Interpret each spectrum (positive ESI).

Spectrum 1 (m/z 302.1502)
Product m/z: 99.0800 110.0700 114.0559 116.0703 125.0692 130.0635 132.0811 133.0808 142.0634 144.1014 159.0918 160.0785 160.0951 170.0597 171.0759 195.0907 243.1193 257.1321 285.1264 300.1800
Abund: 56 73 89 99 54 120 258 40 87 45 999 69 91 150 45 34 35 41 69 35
annotation: [C6H11O+] - [C5H8NO2+] [C5H10NO2+] - - [C9H10N+] - - [C7H14NO2+] [C10H11N2+] - - [C11H8NO+] [C7H11N2O3+] - - - - -
What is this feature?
Likely trp-pro, NC(Cc1c[nH]c2ccccc12)C(=O)N1CCCC1C(=O)O or a close isomer (C16H19N3O3, [M+H]+). Likely class: Carboxylic acids and derivatives. Retention time: 195 s.
Candidates for C16H19N3O3 [M+H]+, with the chance of each: 83% trp-pro, NC(Cc1c[nH]c2ccccc12)C(=O)N1CCCC1C(=O)O; 17% other

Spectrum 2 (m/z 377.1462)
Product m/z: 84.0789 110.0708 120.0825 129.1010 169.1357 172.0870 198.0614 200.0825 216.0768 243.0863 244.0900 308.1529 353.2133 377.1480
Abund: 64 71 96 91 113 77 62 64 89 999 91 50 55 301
annotation: - [C5H8N3+] - - - [C10H10N3+] - [C11H10N3O+] [C11H10N3O2+] - - - - [C17H21N4O6+ (precursor)]
What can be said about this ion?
[M+H]+ of C17H20N4O6; best candidate, uncertain: Riboflavin, Cc1cc2nc3c(=O)[nH]c(=O)nc-3n(CC(O)C(O)C(O)CO)c2cc1C. Another ion of the same compound would help confirm this. Retention time: 196 s.

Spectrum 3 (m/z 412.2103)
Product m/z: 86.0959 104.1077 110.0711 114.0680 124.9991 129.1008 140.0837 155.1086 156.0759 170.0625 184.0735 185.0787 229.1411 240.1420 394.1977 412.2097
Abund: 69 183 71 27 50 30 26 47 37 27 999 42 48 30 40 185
annotation: [C5H12N+] [C5H14NO+] - - [C2H6O4P+] - - - - - [C5H15NO4P+] - - - [C17H33NO7P+ (loss of H2O)] [C17H35NO8P+ (precursor)]
What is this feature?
Tentatively the lipid LPC 9:1;O (C17H34NO8P, [M+H]+). Retention time: 211 s.

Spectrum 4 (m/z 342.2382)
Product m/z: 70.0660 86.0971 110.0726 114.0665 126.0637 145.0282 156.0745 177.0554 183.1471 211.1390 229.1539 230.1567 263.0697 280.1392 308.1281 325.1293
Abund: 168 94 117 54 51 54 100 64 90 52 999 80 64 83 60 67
annotation: [C4H8N+] [C5H12N+] - [C4H8N3O+] - [C9H5O2+] - [C10H9O3+] - - [C11H21N2O3+] - - - - -
Best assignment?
C17H32N3O4+; most likely C17H31N3O4 as [M+H]+. No structure assigned. A better scan would help confirm this. Retention time: 220 s.
Candidates for C17H31N3O4 [M+H]+, with the chance of each: 18% diprotin A, CCC(C)C(N)C(=O)N1CCCC1C(=O)NC(C(=O)O)C(C)CC; 4% Leu-Pro-Ile, CCC(C)C(NC(=O)C1CCCN1C(=O)C(N)CC(C)C)C(=O)O; 4% Ile-Pro-Leu, CCC(C)C(N)C(=O)N1CCCC1C(=O)NC(CC(C)C)C(=O)O; 74% other

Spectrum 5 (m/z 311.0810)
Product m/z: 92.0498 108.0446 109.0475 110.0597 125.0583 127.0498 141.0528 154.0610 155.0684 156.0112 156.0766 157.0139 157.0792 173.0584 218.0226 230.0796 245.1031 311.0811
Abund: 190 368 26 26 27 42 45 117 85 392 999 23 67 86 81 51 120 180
annotation: [C6H6N+] [C6H6NO+] - - - [C5H7N2O2+] - [C6H8N3O2+] - [C6H6NO2S+] [C6H10N3O2+] - - - [C6H8N3O4S+ (loss of C6H7N)] - [C12H13N4O2+ (loss of H2O2S)] [C12H15N4O4S+ (precursor)]
Best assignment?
Likely Sulfadimethoxine, COc1cc(NS(=O)(=O)c2ccc(N)cc2)nc(OC)n1 (C12H14N4O4S, [M+H]+). Likely class: Benzene and substituted derivatives. Retention time: 262 s.
Candidates for C12H14N4O4S [M+H]+, with the chance of each: 79% Sulfadimethoxine, COc1cc(NS(=O)(=O)c2ccc(N)cc2)nc(OC)n1; 9% sulphamoprine, COc1cc(OC)nc(NS(=O)(=O)c2ccc(N)cc2)n1; 5% Sulfadoxine, COc1ncnc(NS(=O)(=O)c2ccc(N)cc2)c1OC; 7% other

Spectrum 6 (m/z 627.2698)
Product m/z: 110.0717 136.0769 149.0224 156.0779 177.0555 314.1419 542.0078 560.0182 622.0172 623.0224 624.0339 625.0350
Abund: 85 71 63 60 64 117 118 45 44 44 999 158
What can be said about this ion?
Composition C36H39N2O8+; not identified further. A better scan would help confirm this. Some main peaks are unassigned, so the spectrum may be mixed. Retention time: 268 s.

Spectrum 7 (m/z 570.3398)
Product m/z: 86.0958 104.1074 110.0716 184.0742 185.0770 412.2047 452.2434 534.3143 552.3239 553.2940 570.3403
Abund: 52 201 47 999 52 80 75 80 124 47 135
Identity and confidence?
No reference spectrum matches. Formula: undetermined. Fragments with one fitting formula: 104.1074 C5H14NO+, 86.0958 C5H12N+. Often a marker: 104.1074 (choline); isomers are possible. Retention time: 274 s.

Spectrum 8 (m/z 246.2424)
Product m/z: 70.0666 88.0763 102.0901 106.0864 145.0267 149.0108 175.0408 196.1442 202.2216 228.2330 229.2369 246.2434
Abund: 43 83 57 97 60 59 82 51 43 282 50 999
annotation: - [C4H10NO+] - [C4H12NO2+] - - - - - [C14H30NO+ (loss of H2O)] - [C14H32NO2+ (precursor)]
What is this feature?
Composition C14H32NO2+; not identified further. A better scan would help confirm this. Retention time: 303 s.
Candidates, with the chance of each: 16% Myristic acid, CCCCCCCCCCCCCC(=O)O as [M+NH4]+; 4% 2-[decyl(2-hydroxyethyl)amino]ethanol, CCCCCCCCCCN(CCO)CCO as [M+H]+; 80% other

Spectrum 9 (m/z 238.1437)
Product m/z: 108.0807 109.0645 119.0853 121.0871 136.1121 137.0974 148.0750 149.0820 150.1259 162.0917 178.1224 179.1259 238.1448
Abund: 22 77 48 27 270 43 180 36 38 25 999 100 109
annotation: - [C7H9O+] [C9H11+] - [C9H14N+] - [C9H10NO+ (loss of C4H10O2)] - - - [C11H16NO+ (loss of C2H4O2)] - [C13H20NO3+ (precursor)]
Annotation?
C13H20NO3+; most likely C13H19NO3 as [M+H]+. No structure assigned. Retention time: 324 s.

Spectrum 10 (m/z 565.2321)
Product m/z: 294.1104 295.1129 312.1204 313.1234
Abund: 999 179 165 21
annotation: [C16H17NNaO3+] - [C16H19NNaO4+] -
What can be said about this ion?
Best ion formula, uncertain: C32H34N2NaO6+. Retention time: 334 s.

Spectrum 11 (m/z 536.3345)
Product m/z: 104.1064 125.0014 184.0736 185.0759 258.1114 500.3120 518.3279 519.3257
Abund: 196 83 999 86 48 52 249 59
annotation: [C5H14NO+] - [C5H15NO4P+] - [C15H16NO3+] [C26H47NO6P+ (loss of 2 H2O)] - -
What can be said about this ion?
C26H51NO8P+; most likely C26H50NO8P as [M+H]+. No structure assigned. Likely class: Glycerophospholipids. Retention time: 346 s.

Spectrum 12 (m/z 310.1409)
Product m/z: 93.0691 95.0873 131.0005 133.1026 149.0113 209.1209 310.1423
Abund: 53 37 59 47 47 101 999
annotation: [C7H9+] - - - - [C15H15N+•] [C17H21NNaO3+ (precursor)]
Identity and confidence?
Best ion formula, uncertain: C17H21NNaO3+. A better scan would help confirm this. Retention time: 356 s.

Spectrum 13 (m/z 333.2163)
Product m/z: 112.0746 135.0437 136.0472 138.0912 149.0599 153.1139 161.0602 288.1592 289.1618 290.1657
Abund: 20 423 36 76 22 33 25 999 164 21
annotation: - [C8H7O2+] - [C8H12NO+] - - - [C17H22NO3+ (loss of C2H7N)] - -
Which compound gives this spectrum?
Best ion formula, uncertain: C19H29N2O3+. Retention time: 358 s.

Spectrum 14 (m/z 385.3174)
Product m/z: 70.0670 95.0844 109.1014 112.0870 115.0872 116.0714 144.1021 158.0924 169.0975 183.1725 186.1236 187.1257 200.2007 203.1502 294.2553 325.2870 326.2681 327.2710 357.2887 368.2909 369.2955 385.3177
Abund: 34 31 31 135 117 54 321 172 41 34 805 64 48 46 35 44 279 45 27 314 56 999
annotation: - - - [C5H10N3+] [C5H11N2O+] [C5H10NO2+] [C7H14NO2+] [C6H12N3O2+] [C8H13N2O2+] - [C8H16N3O2+] - [C12H26NO+] [C8H19N4O2+] - - [C19H36NO3+ (loss of CH5N3)] - - [C20H38N3O3+ (loss of NH3)] - [C20H41N4O3+ (precursor)]
What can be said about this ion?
Likely Ethyl lauroyl arginate, CCCCCCCCCCCC(=O)NC(CCCN=C(N)N)C(=O)OCC or a close isomer (C20H40N4O3, [M+H]+). Likely class: Carboxylic acids and derivatives. Retention time: 370 s.
Candidates for C20H40N4O3 [M+H]+, with the chance of each: 79% Ethyl lauroyl arginate, CCCCCCCCCCCC(=O)NC(CCCN=C(N)N)C(=O)OCC; 21% other

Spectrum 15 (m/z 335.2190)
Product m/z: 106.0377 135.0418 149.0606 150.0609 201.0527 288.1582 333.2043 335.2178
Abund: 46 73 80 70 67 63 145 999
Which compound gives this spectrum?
C18H32NaO4+; most likely C18H32O4 as [M+Na]+. No structure assigned. Retention time: 371 s.

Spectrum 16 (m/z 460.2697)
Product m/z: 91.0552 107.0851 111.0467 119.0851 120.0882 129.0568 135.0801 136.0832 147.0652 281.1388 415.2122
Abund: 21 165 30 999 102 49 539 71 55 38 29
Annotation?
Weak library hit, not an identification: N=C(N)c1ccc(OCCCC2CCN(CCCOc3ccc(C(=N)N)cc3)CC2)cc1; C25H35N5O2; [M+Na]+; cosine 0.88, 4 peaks. Formula: undetermined. Fragments with one fitting formula: 119.0851 C9H11+, 107.0851 C8H11+. Retention time: 378 s.

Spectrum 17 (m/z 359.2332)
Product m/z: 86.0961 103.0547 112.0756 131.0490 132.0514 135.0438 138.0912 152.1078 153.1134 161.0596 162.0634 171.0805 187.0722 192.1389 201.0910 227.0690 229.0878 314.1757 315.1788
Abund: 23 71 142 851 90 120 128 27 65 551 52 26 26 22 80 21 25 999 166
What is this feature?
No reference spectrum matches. Tentative formulas, best first: C21H31N2O3+, score 0.87. The first would be C21H30N2O3 as [M+H]+. Assuming C21H31N2O3+: fragments: 314.1757 C19H24NO3+, 201.0910 C13H13O2+, 161.0596 C10H9O2+, 138.0912 C8H12NO+, 135.0438 C8H7O2+, 131.0490 C9H7O+, 112.0756 C6H10NO+, 103.0547 C8H7+. Neutral losses: C2H7N to 314.1757. Retention time: 390 s.

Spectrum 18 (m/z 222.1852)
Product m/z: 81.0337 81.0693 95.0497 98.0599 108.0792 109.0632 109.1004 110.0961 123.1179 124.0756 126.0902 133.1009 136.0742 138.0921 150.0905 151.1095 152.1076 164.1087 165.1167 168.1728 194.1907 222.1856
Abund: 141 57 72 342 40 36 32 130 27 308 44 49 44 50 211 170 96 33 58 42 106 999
annotation: [C5H5O+] [C6H9+] [C6H7O+] [C5H8NO+] - - [C8H13+] [C7H12N+] - [C7H10NO+ (loss of C7H14)] - [C10H13+ (loss of C4H11NO)] - [C8H12NO+ (loss of C6H12)] [C9H12NO+ (loss of C5H12)] - [C9H14NO+ (loss of C5H10)] - - - [C13H24N+ (loss of CO)] [C14H24NO+ (precursor)]
Best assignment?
Likely the lipid FA 10:2 amide of pyrrolidine (C14H23NO, [M+H]+). Retention time: 396 s.

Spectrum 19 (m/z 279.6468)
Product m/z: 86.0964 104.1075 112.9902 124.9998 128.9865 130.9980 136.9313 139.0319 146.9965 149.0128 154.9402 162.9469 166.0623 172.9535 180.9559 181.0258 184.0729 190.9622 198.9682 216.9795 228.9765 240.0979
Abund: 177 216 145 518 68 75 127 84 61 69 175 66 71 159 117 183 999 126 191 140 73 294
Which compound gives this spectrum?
Likely inorganic or metal-containing ion. A better scan would help confirm this. Retention time: 403 s.

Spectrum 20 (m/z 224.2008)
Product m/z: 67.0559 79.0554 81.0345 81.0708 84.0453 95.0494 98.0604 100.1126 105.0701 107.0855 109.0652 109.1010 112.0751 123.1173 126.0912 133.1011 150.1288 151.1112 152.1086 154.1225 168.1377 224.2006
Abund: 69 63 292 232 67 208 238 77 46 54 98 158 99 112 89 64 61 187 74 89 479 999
annotation: - - - [C6H9+] [C4H6NO+] [C6H7O+] [C5H8NO+] [C6H14N+] [C8H9+] [C8H11+] [C7H9O+] [C8H13+] [C6H10NO+] [C9H15+] [C7H12NO+ (loss of C7H14)] - - [C10H15O+ (loss of C4H11N)] - [C9H16NO+ (loss of C5H10)] [C10H18NO+ (loss of C4H8)] [C14H26NO+ (precursor)]
What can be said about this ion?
Likely the lipid FA 10:2 amide of isobutylamine (C14H25NO, [M+H]+). Retention time: 409 s.

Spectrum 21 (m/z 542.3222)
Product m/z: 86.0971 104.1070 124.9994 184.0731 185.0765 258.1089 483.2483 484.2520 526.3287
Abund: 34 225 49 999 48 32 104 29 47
annotation: - [C5H14NO+] [C2H6O4P+] [C5H15NO4P+] - - [C25H40O7P+ (loss of C3H9N)] - -
Best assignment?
Likely the lipid LPC 20:5 (C28H48NO7P, [M+H]+). Retention time: 409 s.

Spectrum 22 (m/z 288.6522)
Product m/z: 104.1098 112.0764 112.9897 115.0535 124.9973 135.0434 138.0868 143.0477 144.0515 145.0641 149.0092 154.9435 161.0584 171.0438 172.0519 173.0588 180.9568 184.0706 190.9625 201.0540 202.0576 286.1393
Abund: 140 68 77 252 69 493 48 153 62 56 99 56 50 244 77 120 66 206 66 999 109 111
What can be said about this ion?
Likely inorganic or metal-containing ion. A better scan would help confirm this. Retention time: 410 s.

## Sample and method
Source given for the study: food metagenome
Acquired on: maXis
Study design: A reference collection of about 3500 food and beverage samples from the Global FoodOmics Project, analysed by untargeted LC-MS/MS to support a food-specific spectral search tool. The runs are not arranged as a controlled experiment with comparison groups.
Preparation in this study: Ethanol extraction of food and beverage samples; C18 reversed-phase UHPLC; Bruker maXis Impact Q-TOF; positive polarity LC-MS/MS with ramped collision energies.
Extract: ethanol
Material: food and beverage
Method: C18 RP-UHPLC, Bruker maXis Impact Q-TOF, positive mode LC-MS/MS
Study: Global Foodomics dataset 3500
Tags: food
